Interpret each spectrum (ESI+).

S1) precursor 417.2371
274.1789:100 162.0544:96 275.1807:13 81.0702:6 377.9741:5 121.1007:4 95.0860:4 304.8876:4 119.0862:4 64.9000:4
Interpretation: Tentative formulas, best first: C23H33N2O5+ (score 0.63, explains 71%). If right, neutral C23H32N2O5, [M+H]+. Under C23H33N2O5+: assigned ions: 274.1789 C17H24NO2+, 162.0544 C9H8NO2+, 121.1007 C9H13+, 95.0860 C7H11+, 81.0702 C6H9+. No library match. Eluted at 560 s.

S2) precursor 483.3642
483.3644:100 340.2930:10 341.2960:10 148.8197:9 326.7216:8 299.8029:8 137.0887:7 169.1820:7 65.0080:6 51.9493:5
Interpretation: Best ion formula, uncertain: C26H52NaO6+. A better scan would help confirm this. Eluted at 561 s.

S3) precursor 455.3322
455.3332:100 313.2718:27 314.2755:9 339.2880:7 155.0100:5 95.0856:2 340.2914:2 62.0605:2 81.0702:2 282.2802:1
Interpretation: Ion C24H48NaO6+, likely [M+Na]+ of C24H48O6; structure open. This ion alone may not settle the call. Confidence 0.71. Eluted at 561 s.
Annotated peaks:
  81.0702: C6H9+
  95.0856: C7H11+
  313.2718: C19H37O3+
  455.3332: C24H48NaO6+ (precursor)

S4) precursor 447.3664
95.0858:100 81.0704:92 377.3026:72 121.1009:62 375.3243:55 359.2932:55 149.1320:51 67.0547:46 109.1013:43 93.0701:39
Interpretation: Best ion formula, uncertain: C25H51O6+. Confidence 0.56. Eluted at 562 s.
Annotated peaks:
  67.0547: C5H7+
  81.0704: C6H9+
  93.0701: C7H9+
  95.0858: C7H11+
  109.1013: C8H13+
  121.1009: C9H13+
  149.1320: C11H17+
  359.2932: C24H39O2+ (CH12O4 lost)
  375.3243: C25H43O2+ (H8O4 lost)
  377.3026: C24H41O3+ (CH10O3 lost)

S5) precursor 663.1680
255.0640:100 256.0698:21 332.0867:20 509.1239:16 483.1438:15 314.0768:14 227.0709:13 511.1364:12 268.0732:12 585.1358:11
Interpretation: Best ion formula, uncertain: C34H31O14+. Confidence 0.70. Eluted at 563 s.
Structure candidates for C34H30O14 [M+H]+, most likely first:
  Viriditoxin, COC(=O)CC1Cc2cc3c(-c4c(OC)cc(O)c5c(O)c6c(cc45)CC(CC(=O)OC)OC6=O)c(OC)cc(O)c3c(O)c2C(=O)O1: 0.22
  something else: 0.78
Annotated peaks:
  227.0709: C14H11O3+
  255.0640: C15H11O4+
  268.0732: C16H12O4+•
  314.0768: C17H14O6+•
  483.1438: C29H23O7+
  509.1239: C30H21O8+
  511.1364: C30H23O8+
  585.1358: C32H25O11+ (C2H6O3 lost)

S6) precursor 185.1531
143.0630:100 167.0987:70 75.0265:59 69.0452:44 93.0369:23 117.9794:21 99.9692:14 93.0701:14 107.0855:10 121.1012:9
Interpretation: Ion C11H21O2+, likely [M+H]+ of C11H20O2; structure open. Much of the strong signal is not assigned to this ion. Eluted at 563 s.

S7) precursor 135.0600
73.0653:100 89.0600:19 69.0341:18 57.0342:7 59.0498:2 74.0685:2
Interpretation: By mass alone: 73.0653 C4H9O+, 57.0342 C3H5O+. No formula scored well. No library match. Eluted at 564 s.

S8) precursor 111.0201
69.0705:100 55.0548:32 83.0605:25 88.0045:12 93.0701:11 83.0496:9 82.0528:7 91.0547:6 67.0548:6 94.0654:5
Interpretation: Best ion formula, uncertain: C4H8KO+. This ion alone may not settle the call. Eluted at 567 s.

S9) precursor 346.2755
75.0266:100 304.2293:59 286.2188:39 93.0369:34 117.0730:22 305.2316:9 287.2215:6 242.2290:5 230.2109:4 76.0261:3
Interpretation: Precursor loses C3H6 to 304.2293. Tentative formulas, best first: C19H40NO2S+ (score 0.12, explains 76%). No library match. Eluted at 567 s.

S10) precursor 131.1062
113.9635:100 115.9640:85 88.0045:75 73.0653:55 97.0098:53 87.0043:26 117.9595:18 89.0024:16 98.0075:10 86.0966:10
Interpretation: Ion C7H15O2+, likely [M+H]+ of C7H14O2; structure open. Much of the strong signal is not assigned to this ion. Eluted at 567 s.

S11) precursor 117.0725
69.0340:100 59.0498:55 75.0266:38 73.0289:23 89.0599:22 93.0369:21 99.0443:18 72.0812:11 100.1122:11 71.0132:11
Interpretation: Precursor loses C3H6 to 75.0266. No formula scored well. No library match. Eluted at 568 s.

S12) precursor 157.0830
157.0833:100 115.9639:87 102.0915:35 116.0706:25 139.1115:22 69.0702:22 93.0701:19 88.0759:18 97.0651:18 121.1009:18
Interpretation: Best ion formula, uncertain: C6H14NaO3+. This ion alone may not settle the call. Much of the strong signal is not assigned to this ion. Eluted at 569 s.

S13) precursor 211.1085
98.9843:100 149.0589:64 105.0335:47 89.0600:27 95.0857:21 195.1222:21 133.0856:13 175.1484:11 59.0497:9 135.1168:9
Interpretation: Ion C8H20O4P+, likely [M+H]+ of C8H19O4P; structure open. Eluted at 569 s.

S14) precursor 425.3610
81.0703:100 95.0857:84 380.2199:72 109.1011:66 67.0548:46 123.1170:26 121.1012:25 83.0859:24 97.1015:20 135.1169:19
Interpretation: Ion C26H49O4+, likely [M+H]+ of C26H48O4; structure open. Class: Fatty Acyls. Confidence 0.74. Eluted at 570 s.
Annotated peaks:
  67.0548: C5H7+
  81.0703: C6H9+
  83.0859: C6H11+
  95.0857: C7H11+
  97.1015: C7H13+
  109.1011: C8H13+
  121.1012: C9H13+
  123.1170: C9H15+
  135.1169: C10H15+

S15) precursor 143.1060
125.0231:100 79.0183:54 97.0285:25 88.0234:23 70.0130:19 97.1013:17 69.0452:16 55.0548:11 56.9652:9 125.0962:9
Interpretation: Ion C8H15O2+, likely [M+H]+ of C8H14O2; structure open. Much of the strong signal is not assigned to this ion. Eluted at 570 s.

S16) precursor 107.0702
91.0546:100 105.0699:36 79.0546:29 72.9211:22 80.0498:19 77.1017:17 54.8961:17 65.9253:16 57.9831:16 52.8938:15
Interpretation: The ion is C4H11O3+. A better scan would help confirm this. Much of the strong signal is not assigned to this ion. Eluted at 572 s.

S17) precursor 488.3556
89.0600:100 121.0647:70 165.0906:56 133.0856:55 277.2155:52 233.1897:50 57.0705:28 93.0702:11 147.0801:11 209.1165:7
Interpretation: [M+NH4]+ of C26H46O7, probably CC(C)(C)CC(C)(C)c1ccc(OCCOCCOCCOCCOCCOCCO)cc1. Confidence 0.76. Eluted at 573 s.
Structure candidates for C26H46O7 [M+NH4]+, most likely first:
  CC(C)(C)CC(C)(C)c1ccc(OCCOCCOCCOCCOCCOCCO)cc1: 0.76
  something else: 0.24
Annotated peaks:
  57.0705: C4H9+ from *C(C)(C)C
  93.0702: C7H9+
  121.0647: C8H9O+
  147.0801: C10H11O+
  165.0906: C10H13O2+
  209.1165: C12H17O3+
  233.1897: C16H25O+ from *CCOc1ccc(C(C)(C)CC(C)(C)C)cc1

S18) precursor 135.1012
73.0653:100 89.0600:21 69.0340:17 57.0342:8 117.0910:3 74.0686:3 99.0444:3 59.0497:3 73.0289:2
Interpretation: [M+H]+ of C6H14O3, probably 2-(2-Ethoxyethoxy)ethanol, CCOCCOCCO. Confidence 0.77. Eluted at 574 s.
Structure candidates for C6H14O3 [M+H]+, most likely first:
  2-(2-Ethoxyethoxy)ethanol, CCOCCOCCO: 0.77
  something else: 0.23
Annotated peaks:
  57.0342: C3H5O+ (C3H10O2 lost)
  69.0340: C4H5O+ (C2H10O2 lost)
  73.0653: C4H9O+ from *CCOCC
  89.0600: C4H9O2+ (C2H6O lost)

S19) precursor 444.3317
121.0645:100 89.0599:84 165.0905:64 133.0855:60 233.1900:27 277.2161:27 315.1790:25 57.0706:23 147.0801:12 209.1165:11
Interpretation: [M+NH4]+ of C24H42O6, probably CC(C)(C)CC(C)(C)c1ccc(OCCOCCOCCOCCOCCO)cc1. Confidence 0.74. Eluted at 575 s.
Structure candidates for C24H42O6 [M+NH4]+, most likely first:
  CC(C)(C)CC(C)(C)c1ccc(OCCOCCOCCOCCOCCO)cc1: 0.74
  something else: 0.26
Annotated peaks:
  57.0706: C4H9+ from *C(C)(C)C
  121.0645: C8H9O+
  147.0801: C10H11O+
  165.0905: C10H13O2+
  209.1165: C12H17O3+
  233.1900: C16H25O+ from *CCOc1ccc(C(C)(C)CC(C)(C)C)cc1
  315.1790: C16H27O6+ from *c1ccc(OCCOCCOCCOCCOCCO)cc1

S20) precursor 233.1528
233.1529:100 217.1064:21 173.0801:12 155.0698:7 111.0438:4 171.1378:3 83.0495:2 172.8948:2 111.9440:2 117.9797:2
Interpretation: The ion is C15H21O2+. A better scan would help confirm this. Eluted at 575 s.

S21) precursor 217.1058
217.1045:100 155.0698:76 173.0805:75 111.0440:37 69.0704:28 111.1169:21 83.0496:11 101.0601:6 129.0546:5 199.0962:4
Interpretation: Tentative formulas, best first: C10H17O5+ (score 0.76, explains 91%). If right, neutral C10H16O5, [M+H]+. Under C10H17O5+: fragments: 199.0962 C10H15O4+, 173.0805 C8H13O4+, 155.0698 C8H11O3+, 129.0546 C6H9O3+, 111.1169 C8H15+, 111.0440 C6H7O2+, 101.0601 C5H9O2+, 83.0496 C5H7O+, 69.0704 C5H9+. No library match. Eluted at 576 s.

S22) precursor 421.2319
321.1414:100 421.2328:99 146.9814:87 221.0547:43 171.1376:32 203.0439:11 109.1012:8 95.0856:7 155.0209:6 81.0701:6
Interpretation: Ion C18H39NaO7P+, likely [M+Na]+ of C18H39O7P; structure open. Confidence 0.96. Eluted at 578 s.
Structure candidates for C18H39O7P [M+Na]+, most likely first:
  Tri(butoxyethyl)phosphate, CCCCOCCOP(=O)(OCCOCCCC)OCCOCCCC: 0.17
  something else: 0.83
Annotated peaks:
  81.0701: C6H9+
  95.0856: C7H11+
  109.1012: C8H13+
  146.9814: C2H5NaO4P+
  171.1376: C10H19O2+
  203.0439: C6H13NaO4P+
  221.0547: C6H15NaO5P+
  421.2328: C18H39NaO7P+ (precursor)

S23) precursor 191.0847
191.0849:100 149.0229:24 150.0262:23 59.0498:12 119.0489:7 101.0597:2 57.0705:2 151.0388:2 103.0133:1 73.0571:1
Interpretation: By mass alone: 101.0597 C5H9O2+, 59.0498 C3H7O+, 57.0705 C4H9+. No formula scored well. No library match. Eluted at 580 s.

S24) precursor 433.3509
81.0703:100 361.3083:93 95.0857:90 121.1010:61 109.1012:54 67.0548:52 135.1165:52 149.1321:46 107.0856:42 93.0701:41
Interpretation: Ion C24H49O6+, likely [M+H]+ of C24H48O6; structure open. Confidence 0.76. Eluted at 580 s.
Structure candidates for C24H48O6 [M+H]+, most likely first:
  CCCCCCCC(O)C(O)CCC(O)C(O)CCCCCCCCCCC(=O)O (in silico): 0.06
  Tetrasclerol F, CCCCCCCCCC(O)C(O)CCC(O)C(O)CCCCCCCCC(=O)O: 0.04
  something else: 0.90
Annotated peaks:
  67.0548: C5H7+
  81.0703: C6H9+
  93.0701: C7H9+
  95.0857: C7H11+
  107.0856: C8H11+
  109.1012: C8H13+
  121.1010: C9H13+
  135.1165: C10H15+
  149.1321: C11H17+
  361.3083: C24H41O2+ (H8O4 lost)

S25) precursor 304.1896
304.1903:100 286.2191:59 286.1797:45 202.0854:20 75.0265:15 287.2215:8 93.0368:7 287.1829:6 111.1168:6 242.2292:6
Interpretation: The ion is C18H26NO3+. This ion alone may not settle the call. Eluted at 582 s.

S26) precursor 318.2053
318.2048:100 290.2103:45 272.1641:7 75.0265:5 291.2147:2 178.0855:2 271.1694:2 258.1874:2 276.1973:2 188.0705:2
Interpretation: Precursor loses CO to 290.2103, C2H6O to 272.1641. Tentative formulas, best first: C19H28NO3+ (score 0.84, explains 48%). If right, neutral C19H27NO3, [M+H]+. Under C19H28NO3+: assigned ions: 290.2103 C18H28NO2+, 272.1641 C17H22NO2+, 271.1694 C18H23O2+, 178.0855 C10H12NO2+. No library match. Eluted at 582 s.

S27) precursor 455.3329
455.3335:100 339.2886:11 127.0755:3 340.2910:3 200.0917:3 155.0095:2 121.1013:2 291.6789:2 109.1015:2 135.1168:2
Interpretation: Ion C24H48NaO6+, likely [M+Na]+ of C24H48O6; structure open. This ion alone may not settle the call. Confidence 0.71. Eluted at 583 s.
Annotated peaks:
  109.1015: C8H13+
  121.1013: C9H13+
  127.0755: C7H11O2+
  135.1168: C10H15+
  339.2886: C21H39O3+
  455.3335: C24H48NaO6+ (precursor)

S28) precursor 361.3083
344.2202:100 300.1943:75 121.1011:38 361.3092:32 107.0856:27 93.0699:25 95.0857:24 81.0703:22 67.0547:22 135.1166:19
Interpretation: By mass alone: 135.1166 C10H15+, 121.1011 C9H13+, 107.0856 C8H11+, 95.0857 C7H11+, 93.0699 C7H9+, 81.0703 C6H9+, 67.0547 C5H7+. No formula scored well. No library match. Eluted at 583 s.

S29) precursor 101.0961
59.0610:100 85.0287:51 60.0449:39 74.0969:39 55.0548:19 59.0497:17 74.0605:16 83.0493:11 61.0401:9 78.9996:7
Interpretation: Best ion formula, uncertain: C6H13O+. Much of the strong signal is not assigned to this ion. Eluted at 584 s.

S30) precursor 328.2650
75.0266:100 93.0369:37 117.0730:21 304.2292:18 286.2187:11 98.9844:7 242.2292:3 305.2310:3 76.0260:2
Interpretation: Precursor loses C3H6 to 286.2187. Tentative formulas, best first: C19H38NOS+ (score 0.33, explains 68%). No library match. Eluted at 585 s.

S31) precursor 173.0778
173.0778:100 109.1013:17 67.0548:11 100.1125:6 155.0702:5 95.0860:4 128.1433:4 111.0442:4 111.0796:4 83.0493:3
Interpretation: Best ion formula, uncertain: C6H14NaO4+. A better scan would help confirm this. Eluted at 585 s.

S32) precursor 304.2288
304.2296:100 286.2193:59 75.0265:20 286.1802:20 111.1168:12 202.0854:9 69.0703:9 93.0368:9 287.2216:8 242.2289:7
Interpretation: Precursor loses H2O to 286.2193. By mass alone: 111.1168 C8H15+, 69.0703 C5H9+. No formula scored well. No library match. Eluted at 586 s.

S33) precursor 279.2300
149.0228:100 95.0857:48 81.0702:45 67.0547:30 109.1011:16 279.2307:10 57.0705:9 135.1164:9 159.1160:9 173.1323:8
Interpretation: The ion is C18H31O2+. Confidence 1.00. Eluted at 586 s.
Annotated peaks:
  57.0705: C4H9+
  67.0547: C5H7+
  81.0702: C6H9+
  95.0857: C7H11+
  109.1011: C8H13+
  135.1164: C10H15+
  279.2307: C18H31O2+ (precursor)

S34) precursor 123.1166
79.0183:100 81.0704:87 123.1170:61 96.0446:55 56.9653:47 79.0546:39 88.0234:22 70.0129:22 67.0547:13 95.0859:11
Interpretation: The ion is C9H15+. A better scan would help confirm this. Eluted at 587 s.

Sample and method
The study covers: Bacteria, Fungi
Acquired on: Q Exactive Plus
Preparation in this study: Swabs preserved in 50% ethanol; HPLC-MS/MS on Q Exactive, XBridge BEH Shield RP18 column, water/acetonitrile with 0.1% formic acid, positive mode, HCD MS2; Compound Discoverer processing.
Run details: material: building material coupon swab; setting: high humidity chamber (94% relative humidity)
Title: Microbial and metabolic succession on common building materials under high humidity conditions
Tags: metabolomics, built environment
